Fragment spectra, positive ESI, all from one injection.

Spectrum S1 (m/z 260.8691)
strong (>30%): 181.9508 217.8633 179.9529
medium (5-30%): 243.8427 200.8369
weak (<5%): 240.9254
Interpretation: Likely inorganic or metal-containing ion. It comes off at 607 s.

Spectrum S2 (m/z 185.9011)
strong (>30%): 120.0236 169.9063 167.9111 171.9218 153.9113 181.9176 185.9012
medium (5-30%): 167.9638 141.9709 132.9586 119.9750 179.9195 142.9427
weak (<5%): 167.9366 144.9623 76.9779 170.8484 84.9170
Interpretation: Likely inorganic or metal-containing ion. It comes off at 610 s.

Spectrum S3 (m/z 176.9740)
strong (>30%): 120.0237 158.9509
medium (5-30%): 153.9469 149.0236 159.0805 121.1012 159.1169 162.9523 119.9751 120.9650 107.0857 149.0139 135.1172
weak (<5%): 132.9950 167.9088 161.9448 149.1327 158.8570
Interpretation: Unassigned. It comes off at 620 s.

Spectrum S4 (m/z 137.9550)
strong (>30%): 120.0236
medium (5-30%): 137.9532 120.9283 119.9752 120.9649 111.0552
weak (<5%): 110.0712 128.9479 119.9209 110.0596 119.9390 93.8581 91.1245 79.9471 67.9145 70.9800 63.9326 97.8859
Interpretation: Best ion formula, uncertain: C2H5BrNO+. Some main peaks are unassigned, so the spectrum may be mixed. It comes off at 630 s.

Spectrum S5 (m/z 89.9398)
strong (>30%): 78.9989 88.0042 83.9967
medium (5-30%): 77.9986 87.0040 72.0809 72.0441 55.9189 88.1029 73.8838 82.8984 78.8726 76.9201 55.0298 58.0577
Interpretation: No confident match or formula. It comes off at 645 s.

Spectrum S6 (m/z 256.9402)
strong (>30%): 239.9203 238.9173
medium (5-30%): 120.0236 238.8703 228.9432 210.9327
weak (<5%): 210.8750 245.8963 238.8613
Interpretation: Likely inorganic or metal-containing ion. It comes off at 646 s.

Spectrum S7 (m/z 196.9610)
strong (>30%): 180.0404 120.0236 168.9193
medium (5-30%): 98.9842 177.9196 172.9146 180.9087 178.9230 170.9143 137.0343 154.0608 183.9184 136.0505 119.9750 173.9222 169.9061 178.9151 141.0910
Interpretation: Neutral losses: H3PO4 to 98.9842. It comes off at 649 s.

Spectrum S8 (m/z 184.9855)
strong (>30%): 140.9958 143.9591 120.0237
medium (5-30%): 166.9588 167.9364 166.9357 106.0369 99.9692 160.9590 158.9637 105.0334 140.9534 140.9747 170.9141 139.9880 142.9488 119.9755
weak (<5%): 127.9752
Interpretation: Likely inorganic or metal-containing ion. It comes off at 651 s.

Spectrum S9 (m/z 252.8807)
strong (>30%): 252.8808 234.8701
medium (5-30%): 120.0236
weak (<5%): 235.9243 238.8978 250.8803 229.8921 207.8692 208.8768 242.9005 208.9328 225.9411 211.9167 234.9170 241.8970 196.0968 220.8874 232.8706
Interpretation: Neutral losses: H2O to 234.8701. Candidate ion formulas, none certain: C7H4BrCl2O+, score 0.28. It comes off at 655 s.

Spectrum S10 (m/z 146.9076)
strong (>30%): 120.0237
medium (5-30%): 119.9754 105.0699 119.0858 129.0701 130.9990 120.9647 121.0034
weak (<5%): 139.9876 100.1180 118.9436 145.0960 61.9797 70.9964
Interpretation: Unknown. It comes off at 657 s.

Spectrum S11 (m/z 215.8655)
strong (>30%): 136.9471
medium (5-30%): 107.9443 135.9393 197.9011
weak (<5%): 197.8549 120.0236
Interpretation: Likely inorganic or metal-containing ion. It comes off at 659 s.

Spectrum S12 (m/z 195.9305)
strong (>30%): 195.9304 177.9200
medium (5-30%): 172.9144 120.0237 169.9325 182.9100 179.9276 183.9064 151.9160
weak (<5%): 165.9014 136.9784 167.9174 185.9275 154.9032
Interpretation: Likely inorganic or metal-containing ion. It comes off at 660 s.

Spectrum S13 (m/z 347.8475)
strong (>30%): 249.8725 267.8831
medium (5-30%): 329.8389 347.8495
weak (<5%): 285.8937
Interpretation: Likely inorganic or metal-containing ion. It comes off at 665 s.

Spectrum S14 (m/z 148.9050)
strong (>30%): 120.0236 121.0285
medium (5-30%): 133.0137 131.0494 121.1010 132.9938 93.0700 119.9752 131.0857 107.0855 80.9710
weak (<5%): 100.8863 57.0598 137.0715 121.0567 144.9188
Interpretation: Not annotated. It comes off at 668 s.

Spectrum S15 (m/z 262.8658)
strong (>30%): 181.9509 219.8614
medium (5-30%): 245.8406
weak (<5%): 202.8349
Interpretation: Likely inorganic or metal-containing ion. It comes off at 670 s.

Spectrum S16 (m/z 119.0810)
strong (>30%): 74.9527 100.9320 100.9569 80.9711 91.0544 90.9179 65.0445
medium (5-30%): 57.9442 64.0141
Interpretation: Best ion formula, uncertain: C4H11N2O2+. Another ion of the same compound would help confirm this. Some main peaks are unassigned, so the spectrum may be mixed. It comes off at 673 s.

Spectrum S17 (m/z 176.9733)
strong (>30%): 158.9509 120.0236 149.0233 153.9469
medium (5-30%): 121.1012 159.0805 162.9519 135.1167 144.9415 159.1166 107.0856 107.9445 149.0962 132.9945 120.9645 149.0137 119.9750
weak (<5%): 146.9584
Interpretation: Unassigned. It comes off at 683 s.

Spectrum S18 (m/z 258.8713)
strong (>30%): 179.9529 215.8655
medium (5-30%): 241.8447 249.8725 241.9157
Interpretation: Likely inorganic or metal-containing ion. It comes off at 687 s.

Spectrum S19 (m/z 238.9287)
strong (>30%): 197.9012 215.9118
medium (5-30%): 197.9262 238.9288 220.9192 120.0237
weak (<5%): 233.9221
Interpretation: Likely inorganic or metal-containing ion. It comes off at 693 s.

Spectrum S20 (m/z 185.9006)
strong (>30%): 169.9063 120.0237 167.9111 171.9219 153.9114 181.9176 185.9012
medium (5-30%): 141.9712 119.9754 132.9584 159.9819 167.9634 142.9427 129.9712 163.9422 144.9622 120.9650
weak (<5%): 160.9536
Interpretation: Likely inorganic or metal-containing ion. It comes off at 709 s.

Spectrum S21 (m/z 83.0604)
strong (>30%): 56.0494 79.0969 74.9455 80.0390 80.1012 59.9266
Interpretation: Ion C4H7N2+, likely [M+H]+ of C4H6N2; structure open. Some main peaks are unassigned, so the spectrum may be mixed. It comes off at 714 s.

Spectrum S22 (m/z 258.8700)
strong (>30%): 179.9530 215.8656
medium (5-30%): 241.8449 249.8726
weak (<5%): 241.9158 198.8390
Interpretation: Likely inorganic or metal-containing ion. It comes off at 723 s.

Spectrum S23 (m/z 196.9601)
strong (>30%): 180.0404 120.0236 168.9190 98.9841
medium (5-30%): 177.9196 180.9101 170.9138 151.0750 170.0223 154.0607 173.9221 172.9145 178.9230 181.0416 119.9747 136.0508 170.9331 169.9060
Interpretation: Neutral losses: H3PO4 to 98.9841. It comes off at 724 s.

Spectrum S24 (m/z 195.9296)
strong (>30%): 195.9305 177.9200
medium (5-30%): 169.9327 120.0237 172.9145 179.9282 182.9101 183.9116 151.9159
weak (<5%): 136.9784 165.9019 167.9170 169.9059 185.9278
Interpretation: Likely inorganic or metal-containing ion. It comes off at 728 s.

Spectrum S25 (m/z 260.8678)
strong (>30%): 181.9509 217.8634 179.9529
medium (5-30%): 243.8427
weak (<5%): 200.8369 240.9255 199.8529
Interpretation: Likely inorganic or metal-containing ion. It comes off at 731 s.

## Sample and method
Source given for the study: environmental samples
Mass spectrometer: LTQ Orbitrap Velos Pro
Sample: microcosm type: biotic; treatment: DBNPA biocide; setting: East Elk stream; time: day 21; material: stream water; health: hydraulic fracturing unimpacted
Project: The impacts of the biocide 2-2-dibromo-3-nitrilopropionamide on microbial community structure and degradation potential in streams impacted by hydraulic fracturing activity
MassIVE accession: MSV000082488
